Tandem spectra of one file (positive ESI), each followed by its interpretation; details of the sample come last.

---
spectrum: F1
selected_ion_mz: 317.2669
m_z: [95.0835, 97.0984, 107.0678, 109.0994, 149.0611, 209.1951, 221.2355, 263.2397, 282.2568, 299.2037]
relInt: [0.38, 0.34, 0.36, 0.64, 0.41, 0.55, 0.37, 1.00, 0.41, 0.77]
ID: Best ion formula, uncertain: C18H37O4+. Some main peaks are unassigned, so the spectrum may be mixed. Retention time: 311 s.

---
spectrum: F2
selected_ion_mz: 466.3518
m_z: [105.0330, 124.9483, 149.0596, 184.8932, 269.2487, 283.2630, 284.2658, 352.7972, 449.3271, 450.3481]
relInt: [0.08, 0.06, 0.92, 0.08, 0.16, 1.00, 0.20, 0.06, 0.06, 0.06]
ann: ["C7H5O+", null, "C9H9O2+", null, "C17H33O2+", "C18H35O2+", null, null, "C27H45O5+ (loss of NH3)", null]
ID: [M+NH4]+ of C27H44O5; probably 2-(2-hexadecanoyloxyethoxy)ethyl benzoate, CCCCCCCCCCCCCCCC(=O)OCCOCCOC(=O)c1ccccc1 or a near isomer. (p = 0.74). Retention time: 540 s.
Chance of each structure for C27H44O5 [M+NH4]+: 2-(2-hexadecanoyloxyethoxy)ethyl benzoate, CCCCCCCCCCCCCCCC(=O)OCCOCCOC(=O)c1ccccc1 0.74; none of these 0.26

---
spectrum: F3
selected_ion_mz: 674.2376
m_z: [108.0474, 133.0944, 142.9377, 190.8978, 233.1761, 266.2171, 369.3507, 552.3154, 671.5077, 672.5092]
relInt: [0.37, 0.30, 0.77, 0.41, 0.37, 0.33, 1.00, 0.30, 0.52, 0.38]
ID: Formula: undetermined. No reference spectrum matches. Retention time: 552 s.

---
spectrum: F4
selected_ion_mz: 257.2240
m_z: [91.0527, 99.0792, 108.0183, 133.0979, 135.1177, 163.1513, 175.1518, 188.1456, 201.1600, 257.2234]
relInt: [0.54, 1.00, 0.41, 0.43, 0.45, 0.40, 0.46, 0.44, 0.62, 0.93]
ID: Mass differences fit C4H8 to 201.1600. Fragments with one fitting formula: 135.1177 C10H15+. Candidate ion formulas, none certain: C14H29N2O2+ (44% of fragment height). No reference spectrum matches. Retention time: 339 s.

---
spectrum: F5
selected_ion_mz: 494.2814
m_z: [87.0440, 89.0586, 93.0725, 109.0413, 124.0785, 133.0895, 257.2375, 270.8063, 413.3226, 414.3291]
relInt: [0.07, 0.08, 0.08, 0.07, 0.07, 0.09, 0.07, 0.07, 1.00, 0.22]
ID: Fragments with one fitting formula: 89.0586 C4H9O2+, 87.0440 C4H7O2+. Formula: undetermined. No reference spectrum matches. Retention time: 429 s.

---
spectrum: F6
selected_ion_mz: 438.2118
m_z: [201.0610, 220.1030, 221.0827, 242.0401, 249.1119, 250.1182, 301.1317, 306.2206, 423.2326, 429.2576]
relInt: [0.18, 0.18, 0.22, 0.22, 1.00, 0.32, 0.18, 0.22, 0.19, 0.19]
ann: ["C5H13O8+", null, null, null, "C14H17O4+", null, null, null, null, null]
ID: Best ion formula, uncertain: C22H32NO8+. (p = 0.57). Retention time: 179 s.

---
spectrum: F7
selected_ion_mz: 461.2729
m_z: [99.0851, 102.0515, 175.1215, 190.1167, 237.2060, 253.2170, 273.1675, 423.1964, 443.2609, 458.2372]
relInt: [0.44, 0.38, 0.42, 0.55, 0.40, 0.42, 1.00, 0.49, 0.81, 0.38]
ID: Mass differences fit H2O to 443.2609. Formula: undetermined. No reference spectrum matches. Retention time: 319 s.

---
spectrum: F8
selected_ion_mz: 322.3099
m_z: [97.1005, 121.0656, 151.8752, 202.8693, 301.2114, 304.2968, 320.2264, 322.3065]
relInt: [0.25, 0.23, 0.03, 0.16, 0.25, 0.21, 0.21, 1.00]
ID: Fragments with one fitting formula: 121.0656 C8H9O+, 97.1005 C7H13+. Formula: undetermined. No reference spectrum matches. Retention time: 370 s.

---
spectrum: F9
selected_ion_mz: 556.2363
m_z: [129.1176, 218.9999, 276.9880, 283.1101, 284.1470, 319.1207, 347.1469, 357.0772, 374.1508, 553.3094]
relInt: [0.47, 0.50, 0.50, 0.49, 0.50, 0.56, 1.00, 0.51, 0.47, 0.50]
ann: [null, "C3H7O11+", null, "C21H15O+", "C14H22NO5+", "C10H23O11+", "C19H23O6+", null, null, null]
ID: Best ion formula, uncertain: C26H38NO12+. This spectrum alone may not be enough to confirm it. (p = 0.70). Retention time: 152 s.

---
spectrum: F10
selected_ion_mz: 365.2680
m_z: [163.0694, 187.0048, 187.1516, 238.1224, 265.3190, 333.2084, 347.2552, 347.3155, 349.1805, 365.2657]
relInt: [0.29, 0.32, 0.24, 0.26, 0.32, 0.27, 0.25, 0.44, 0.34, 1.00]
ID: Ion formula C20H38NaO4+; adduct and structure open. Another ion of the same compound would help confirm this. Some main peaks are unassigned, so the spectrum may be mixed. Retention time: 439 s.

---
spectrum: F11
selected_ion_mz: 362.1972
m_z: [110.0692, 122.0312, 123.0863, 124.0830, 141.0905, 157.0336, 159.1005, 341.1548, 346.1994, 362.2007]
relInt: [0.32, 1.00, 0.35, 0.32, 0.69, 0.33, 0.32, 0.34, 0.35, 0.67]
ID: Formula: undetermined. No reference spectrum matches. Retention time: 226 s.

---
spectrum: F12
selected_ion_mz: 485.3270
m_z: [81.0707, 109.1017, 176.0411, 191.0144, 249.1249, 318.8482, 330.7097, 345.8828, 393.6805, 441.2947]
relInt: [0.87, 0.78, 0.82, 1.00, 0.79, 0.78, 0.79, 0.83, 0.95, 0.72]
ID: Fragments with one fitting formula: 109.1017 C8H13+, 81.0707 C6H9+. Formula: undetermined. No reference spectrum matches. Retention time: 553 s.

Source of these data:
Species: Homo sapiens
Instrument: maXis
Material: skin swab, Face
Clinical group: healthy
Method: C18 positive ESI, maXis Q-TOF
Time: week 6.5
Treatment: common beauty products applied
Dataset: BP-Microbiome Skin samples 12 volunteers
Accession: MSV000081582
